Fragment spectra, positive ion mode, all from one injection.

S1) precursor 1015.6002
> 25 %: 464.282, 462.265, 480.277, 465.284
≤ 25 %: 522.287, 500.302, 482.292, 463.270, 498.286, 337.249 [C22H34NaO+], 466.281, 481.280, 520.277, 501.302
Annotation: C54H88NaO16+; most likely C27H44O8 as [2M+Na]+. No structure assigned. This ion alone may not settle the call. Confidence 0.73. It comes off at 4.8 min.

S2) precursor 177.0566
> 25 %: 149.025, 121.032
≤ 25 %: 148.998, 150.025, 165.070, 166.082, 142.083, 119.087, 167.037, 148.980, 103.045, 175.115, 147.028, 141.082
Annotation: Tentative composition C7H13O3S+. Possibly formed in the source. Some main peaks are unassigned, so the spectrum may be mixed. It comes off at 4.9 min.

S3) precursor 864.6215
> 25 %: 385.271 [C20H37N2O5+], 439.304, 403.281 [C20H39N2O6+], 421.295, 367.262, 386.274
≤ 25 %: 461.282, 440.310, 355.264, 373.275 [C24H37O3+], 368.266, 404.286, 422.298, 431.278
Annotation: Tentative composition C48H86N3O10+. This ion alone may not settle the call. Confidence 0.57. It comes off at 5.1 min.

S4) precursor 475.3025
> 25 %: 475.302 [C26H44NaO6+ (precursor)]
≤ 25 %: 353.244 [C22H34NaO2+], 413.270, 473.315, 161.133 [C12H17+], 199.151, 335.226 [C20H31O4+], 212.102, 472.301, 126.024, 173.098 [C12H13O+], 161.097 [C11H13O+], 267.155 [C13H24NaO4+], 195.122 [C8H19O5+]
Annotation: Tentative composition C26H44NaO6+. Confidence 0.52. It comes off at 5.3 min.

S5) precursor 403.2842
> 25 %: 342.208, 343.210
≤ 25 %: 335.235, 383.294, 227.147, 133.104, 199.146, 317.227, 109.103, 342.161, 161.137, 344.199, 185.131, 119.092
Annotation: Tentative composition C25H39O4+. Some main peaks are unassigned, so the spectrum may be mixed. It comes off at 5.4 min.

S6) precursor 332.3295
> 25 %: 240.268 [C16H34N+ loss of C7H8], 332.331 [C23H42N+ (precursor)], 330.312
≤ 25 %: 284.299, 241.271, 238.249, 95.091, 241.235, 252.272 [C17H34N+ loss of C6H8], 144.099, 166.079, 285.290, 195.174, 119.081
Annotation: [M]+ of C23H42N; a weak lead is Benzyl-dimethyl-tetradecylammonium, CCCCCCCCCCCCCC[N+](C)(C)Cc1ccccc1 or something close to it. Likely class: Benzene and substituted derivatives. Confidence 0.58. It comes off at 6.1 min.
Ranked candidates for C23H42N [M]+: Benzyl-dimethyl-tetradecylammonium, CCCCCCCCCCCCCC[N+](C)(C)Cc1ccccc1: 58%; other: 42%

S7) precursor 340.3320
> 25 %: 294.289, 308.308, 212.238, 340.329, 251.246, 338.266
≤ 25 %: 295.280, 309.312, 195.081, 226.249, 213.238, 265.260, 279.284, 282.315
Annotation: Precursor loses CH4O to 308.308. Formula candidates: C20H42N3O+ (score 0.27, explains 48%). It comes off at 6.1 min.

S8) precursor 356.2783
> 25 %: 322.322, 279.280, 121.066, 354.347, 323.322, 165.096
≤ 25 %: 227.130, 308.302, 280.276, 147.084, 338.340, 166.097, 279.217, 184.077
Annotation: Tentative composition C20H38NO4+. A better scan would help confirm this. Some main peaks are unassigned, so the spectrum may be mixed. It comes off at 6.3 min.

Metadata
Source given for the study: animalia
Acquired on: maXis
Preparation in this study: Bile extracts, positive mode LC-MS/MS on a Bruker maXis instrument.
Material: bile
Method: positive mode LC-MS/MS, maXis
Title: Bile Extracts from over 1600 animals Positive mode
Keywords: Bile Acids, Animals, Bile Salts
